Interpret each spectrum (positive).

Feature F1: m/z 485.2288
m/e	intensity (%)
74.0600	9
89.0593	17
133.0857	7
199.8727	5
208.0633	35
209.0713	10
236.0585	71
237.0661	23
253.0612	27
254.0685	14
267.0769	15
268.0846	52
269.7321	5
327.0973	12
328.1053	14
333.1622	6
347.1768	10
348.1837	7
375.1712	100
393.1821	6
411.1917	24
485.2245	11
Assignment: Tentative formulas, best first: C26H33N2O7+, score 0.75. If right, neutral C26H32N2O7, [M+H]+. If C26H33N2O7+: assigned ions: 411.1917 C23H27N2O5+, 393.1821 C23H25N2O4+, 375.1712 C23H23N2O3+, 327.0973 C17H15N2O5+, 267.0769 C15H11N2O3+, 253.0612 C14H9N2O3+, 237.0661 C14H9N2O2+, 209.0713 C13H9N2O+, 74.0600 C3H8NO+. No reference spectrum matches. Retention time: 534 s.

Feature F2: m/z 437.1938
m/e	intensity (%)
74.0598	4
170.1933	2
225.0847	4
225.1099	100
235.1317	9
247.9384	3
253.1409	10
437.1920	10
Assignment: Tentative composition C24H30NaO6+. Estimated probability 0.73. Retention time: 535 s.
Annotated peaks: m/z 437.1920 precursor | m/z 253.1409 C12H22NaO4+ | m/z 225.1099 C10H18NaO4+
Candidates for C24H30O6 [M+Na]+, with the chance of each: Eplerenone, COC(=O)C1CC2=CC(=O)CCC2(C)C23OC2CC2(C)C(CCC24CCC(=O)O4)C13: 14% | other: 86%

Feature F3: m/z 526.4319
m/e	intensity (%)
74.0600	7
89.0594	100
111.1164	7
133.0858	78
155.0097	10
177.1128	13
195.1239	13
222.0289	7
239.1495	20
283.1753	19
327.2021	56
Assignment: C27H60NO8+; most likely C27H56O8 as [M+NH4]+. No structure assigned. Class: Organooxygen compounds. Estimated probability 0.87. Retention time: 536 s.
Annotated peaks: m/z 327.2021 C14H31O8+ | m/z 283.1753 C12H27O7+ | m/z 239.1495 C10H23O6+ | m/z 111.1164 C8H15+
Candidates for C27H56O8 [M+NH4]+, with the chance of each: CCCCCCCCCCCCCOCCOCCOCCOCCOCCOCCOCCO: 18% | CCCCCCCCCCCC(C)OCCOCCOCCOCCOCCOCCOCCO (in silico): 6% | other: 76%

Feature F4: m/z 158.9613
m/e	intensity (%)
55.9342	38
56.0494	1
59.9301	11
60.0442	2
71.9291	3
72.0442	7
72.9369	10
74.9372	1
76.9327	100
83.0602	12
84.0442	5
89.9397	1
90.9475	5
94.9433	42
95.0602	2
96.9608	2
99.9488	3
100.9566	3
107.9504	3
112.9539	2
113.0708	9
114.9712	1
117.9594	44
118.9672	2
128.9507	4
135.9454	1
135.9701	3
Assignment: Likely inorganic or metal-containing ion. Estimated probability 0.80. Retention time: 538 s.

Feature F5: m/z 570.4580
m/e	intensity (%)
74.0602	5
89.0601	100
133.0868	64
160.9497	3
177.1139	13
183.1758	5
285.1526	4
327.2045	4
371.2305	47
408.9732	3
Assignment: Tentative composition C29H64NO9+. This spectrum alone may not be enough to confirm it. Estimated probability 0.72. Retention time: 541 s.
Annotated peaks: m/z 177.1139 C11H15NO+• | m/z 133.0868 C6H13O3+ | m/z 89.0601 C4H9O2+

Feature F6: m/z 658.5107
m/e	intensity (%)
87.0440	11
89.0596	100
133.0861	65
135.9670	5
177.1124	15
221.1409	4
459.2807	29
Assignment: C33H72NO11+; most likely C33H68O11 as [M+NH4]+. No structure assigned. Class: Organooxygen compounds. Estimated probability 0.78. Retention time: 542 s.
Annotated peaks: m/z 459.2807 C20H43O11+ | m/z 177.1124 C8H17O4+ | m/z 133.0861 C6H13O3+ | m/z 89.0596 C4H9O2+ | m/z 87.0440 C4H7O2+
Candidates for C33H68O11 [M+NH4]+, with the chance of each: C13-Alcohol-10-ethoxylate, CCCCCCCCCCCCCOCCOCCOCCOCCOCCOCCOCCOCCOCCOCCO: 23% | CCCCCCCCCCCC(C)OCCOCCOCCOCCOCCOCCOCCOCCOCCOCCO: 20% | CC(C)CCCCCCCCCCOCCOCCOCCOCCOCCOCCOCCOCCOCCOCCO: 5% | other: 52%

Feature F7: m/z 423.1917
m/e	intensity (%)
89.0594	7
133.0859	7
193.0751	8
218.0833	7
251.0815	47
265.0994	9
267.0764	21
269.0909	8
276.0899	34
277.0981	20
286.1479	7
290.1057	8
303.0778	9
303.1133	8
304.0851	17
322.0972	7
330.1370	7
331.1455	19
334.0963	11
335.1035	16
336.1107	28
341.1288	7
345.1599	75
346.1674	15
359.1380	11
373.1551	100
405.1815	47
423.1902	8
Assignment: C24H27N2O5+; most likely C24H26N2O5 as [M+H]+. No structure assigned. Class: Diazanaphthalenes. Estimated probability 0.88. Retention time: 543 s.
Annotated peaks: m/z 423.1902 precursor | m/z 405.1815 C24H25N2O4+ (loss of H2O) | m/z 373.1551 C23H21N2O3+ (loss of CH6O2) | m/z 359.1380 C22H19N2O3+ (loss of C2H8O2) | m/z 346.1674 C22H22N2O2+• | m/z 345.1599 C22H21N2O2+ (loss of C2H6O3) | m/z 341.1288 C22H17N2O2+ (loss of C2H10O3) | m/z 336.1107 C19H16N2O4+• | m/z 335.1035 C19H15N2O4+ (loss of C5H12O) | m/z 304.0851 C18H12N2O3+• | m/z 303.1133 C19H15N2O2+ | m/z 276.0899 C17H12N2O2+• | m/z 267.0764 C15H11N2O3+ | m/z 251.0815 C15H11N2O2+ | m/z 193.0751 C13H9N2+

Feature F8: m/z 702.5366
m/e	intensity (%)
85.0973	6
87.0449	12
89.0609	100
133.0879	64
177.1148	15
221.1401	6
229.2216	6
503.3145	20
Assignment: Tentative composition C35H76NO12+. Retention time: 544 s.

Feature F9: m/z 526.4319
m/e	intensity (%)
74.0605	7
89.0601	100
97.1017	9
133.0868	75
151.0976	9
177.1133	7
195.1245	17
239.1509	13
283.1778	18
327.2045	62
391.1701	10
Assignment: C27H60NO8+; most likely C27H56O8 as [M+NH4]+. No structure assigned. Class: Organooxygen compounds. Estimated probability 0.87. Retention time: 544 s.
Annotated peaks: m/z 239.1509 C13H21NO3+• | m/z 195.1245 C11H17NO2+• | m/z 97.1017 C7H13+
Candidates for C27H56O8 [M+NH4]+, with the chance of each: CCCCCCCCCCCCCOCCOCCOCCOCCOCCOCCOCCO: 18% | CCCCCCCCCCCC(C)OCCOCCOCCOCCOCCOCCOCCO (in silico): 6% | other: 76%

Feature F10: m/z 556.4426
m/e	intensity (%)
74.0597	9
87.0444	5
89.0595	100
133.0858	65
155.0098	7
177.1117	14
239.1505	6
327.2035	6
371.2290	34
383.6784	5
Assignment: [M+NH4]+ of C28H58O9; probably Octaethylene glycol monododecyl ether, CCCCCCCCCCCCOCCOCCOCCOCCOCCOCCOCCOCCO or a near isomer. Class: Organooxygen compounds. Estimated probability 0.70. Retention time: 544 s.
Annotated peaks: m/z 177.1117 C8H17O4+ | m/z 133.0858 C6H13O3+ | m/z 89.0595 C4H9O2+ | m/z 87.0444 C4H7O2+
Candidates for C28H58O9 [M+NH4]+, with the chance of each: Octaethylene glycol monododecyl ether, CCCCCCCCCCCCOCCOCCOCCOCCOCCOCCOCCOCCO: 70% | other: 30%

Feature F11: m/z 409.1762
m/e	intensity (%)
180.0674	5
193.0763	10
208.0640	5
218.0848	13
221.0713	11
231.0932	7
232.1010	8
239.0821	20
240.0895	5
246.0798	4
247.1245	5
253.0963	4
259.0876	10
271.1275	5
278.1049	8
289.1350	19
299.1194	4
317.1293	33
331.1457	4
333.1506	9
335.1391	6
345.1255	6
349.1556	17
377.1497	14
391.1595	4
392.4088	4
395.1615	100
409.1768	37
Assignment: Tentative composition C23H25N2O5+. Retention time: 545 s.

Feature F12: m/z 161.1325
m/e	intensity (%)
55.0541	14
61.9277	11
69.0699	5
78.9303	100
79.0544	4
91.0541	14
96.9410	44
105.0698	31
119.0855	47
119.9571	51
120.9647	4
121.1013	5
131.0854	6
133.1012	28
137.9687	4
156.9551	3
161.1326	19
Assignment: Tentative composition C12H17+. Much of the strong signal is not assigned to this ion. Retention time: 545 s.

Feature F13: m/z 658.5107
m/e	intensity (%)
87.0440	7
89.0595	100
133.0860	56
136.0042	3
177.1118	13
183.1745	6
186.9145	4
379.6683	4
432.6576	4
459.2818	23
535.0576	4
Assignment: C33H72NO11+; most likely C33H68O11 as [M+NH4]+. No structure assigned. Class: Organooxygen compounds. Estimated probability 0.78. Retention time: 546 s.
Annotated peaks: m/z 183.1745 C12H23O+ | m/z 177.1118 C8H17O4+ | m/z 133.0860 C6H13O3+ | m/z 89.0595 C4H9O2+ | m/z 87.0440 C4H7O2+
Candidates for C33H68O11 [M+NH4]+, with the chance of each: C13-Alcohol-10-ethoxylate, CCCCCCCCCCCCCOCCOCCOCCOCCOCCOCCOCCOCCOCCOCCO: 23% | CCCCCCCCCCCC(C)OCCOCCOCCOCCOCCOCCOCCOCCOCCOCCO: 20% | CC(C)CCCCCCCCCCOCCOCCOCCOCCOCCOCCOCCOCCOCCOCCO: 5% | other: 52%

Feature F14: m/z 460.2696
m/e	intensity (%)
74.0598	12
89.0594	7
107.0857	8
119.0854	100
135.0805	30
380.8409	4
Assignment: Tentative composition C26H38NO6+. This scan alone may not settle the call. Estimated probability 0.77. Retention time: 547 s.
Annotated peaks: m/z 135.0805 C9H11O+ | m/z 119.0854 C9H11+ | m/z 107.0857 C8H11+ | m/z 74.0598 C3H8NO+

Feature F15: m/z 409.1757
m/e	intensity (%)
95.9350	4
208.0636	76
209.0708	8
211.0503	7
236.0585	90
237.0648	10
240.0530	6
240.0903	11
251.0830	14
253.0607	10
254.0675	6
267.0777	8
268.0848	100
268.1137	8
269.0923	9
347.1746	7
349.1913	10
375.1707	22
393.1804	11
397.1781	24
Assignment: Tentative composition C23H25N2O5+. This scan alone may not settle the call. Estimated probability 0.84. Retention time: 551 s.
Annotated peaks: m/z 347.1746 C22H23N2O2+ (loss of CH2O3) | m/z 269.0923 C15H13N2O3+ | m/z 268.0848 C15H12N2O3+• | m/z 253.0607 C14H9N2O3+ | m/z 236.0585 C14H8N2O2+• | m/z 211.0503 C12H7N2O2+ | m/z 209.0708 C13H9N2O+ | m/z 208.0636 C13H8N2O+•

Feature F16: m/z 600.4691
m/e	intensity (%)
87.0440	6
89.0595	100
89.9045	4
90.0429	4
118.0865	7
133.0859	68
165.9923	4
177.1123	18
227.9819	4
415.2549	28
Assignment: [M+NH4]+ of C30H62O10; probably Polidocanol, CCCCCCCCCCCCOCCOCCOCCOCCOCCOCCOCCOCCOCCO or a near isomer. Class: Organooxygen compounds. Estimated probability 0.85. Retention time: 552 s.
Annotated peaks: m/z 415.2549 C18H39O10+ | m/z 177.1123 C8H17O4+ | m/z 133.0859 C6H13O3+ | m/z 89.0595 C4H9O2+ | m/z 87.0440 C4H7O2+
Candidates for C30H62O10 [M+NH4]+, with the chance of each: Polidocanol, CCCCCCCCCCCCOCCOCCOCCOCCOCCOCCOCCOCCOCCO: 85% | other: 15%

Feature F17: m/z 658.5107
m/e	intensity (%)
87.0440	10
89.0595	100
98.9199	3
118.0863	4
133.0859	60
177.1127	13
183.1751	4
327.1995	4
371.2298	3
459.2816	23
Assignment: C33H72NO11+; most likely C33H68O11 as [M+NH4]+. No structure assigned. Estimated probability 0.78. Retention time: 552 s.
Annotated peaks: m/z 183.1751 C12H23O+ | m/z 177.1127 C8H17O4+ | m/z 133.0859 C6H13O3+ | m/z 89.0595 C4H9O2+ | m/z 87.0440 C4H7O2+
Candidates for C33H68O11 [M+NH4]+, with the chance of each: C13-Alcohol-10-ethoxylate, CCCCCCCCCCCCCOCCOCCOCCOCCOCCOCCOCCOCCOCCOCCO: 23% | CCCCCCCCCCCC(C)OCCOCCOCCOCCOCCOCCOCCOCCOCCOCCO: 20% | CC(C)CCCCCCCCCCOCCOCCOCCOCCOCCOCCOCCOCCOCCOCCO: 5% | other: 52%

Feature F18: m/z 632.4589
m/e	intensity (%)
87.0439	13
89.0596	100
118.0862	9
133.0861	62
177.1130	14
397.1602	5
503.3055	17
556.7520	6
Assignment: Tentatively CCCCCCCCOCCOCCOCCOCCOCCOCCOCCOCCOCCOCCOCCO (C30H62O12, [M+NH4]+). Class: Organooxygen compounds. Estimated probability 0.60. Retention time: 554 s.
Annotated peaks: m/z 503.3055 C22H47O12+ | m/z 177.1130 C8H17O4+ | m/z 133.0861 C6H13O3+ | m/z 89.0596 C4H9O2+ | m/z 87.0439 C4H7O2+
Candidates for C30H62O12 [M+NH4]+, with the chance of each: CCCCCCCCOCCOCCOCCOCCOCCOCCOCCOCCOCCOCCOCCO: 60% | other: 40%

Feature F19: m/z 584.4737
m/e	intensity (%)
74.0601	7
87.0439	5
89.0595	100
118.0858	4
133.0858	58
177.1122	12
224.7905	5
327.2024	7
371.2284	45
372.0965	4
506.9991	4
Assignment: [M+NH4]+ of C30H62O9; a weak lead is CCCCCCCCCCCCCCOCCOCCOCCOCCOCCOCCOCCOCCO or something close to it. Class: Organooxygen compounds. Estimated probability 0.59. Retention time: 555 s.
Annotated peaks: m/z 371.2284 C16H35O9+ | m/z 177.1122 C8H17O4+ | m/z 133.0858 C6H13O3+ | m/z 89.0595 C4H9O2+ | m/z 87.0439 C4H7O2+
Candidates for C30H62O9 [M+NH4]+, with the chance of each: CCCCCCCCCCCCCCOCCOCCOCCOCCOCCOCCOCCOCCO: 59% | other: 41%

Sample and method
Sample origin: Amycolatopsis japonicum
MS platform: Orbitrap ID-X
Preparation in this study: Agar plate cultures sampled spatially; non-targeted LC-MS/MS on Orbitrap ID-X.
Sample: genotype: EDDS gene deletion mutant; setting: agar plate
Title: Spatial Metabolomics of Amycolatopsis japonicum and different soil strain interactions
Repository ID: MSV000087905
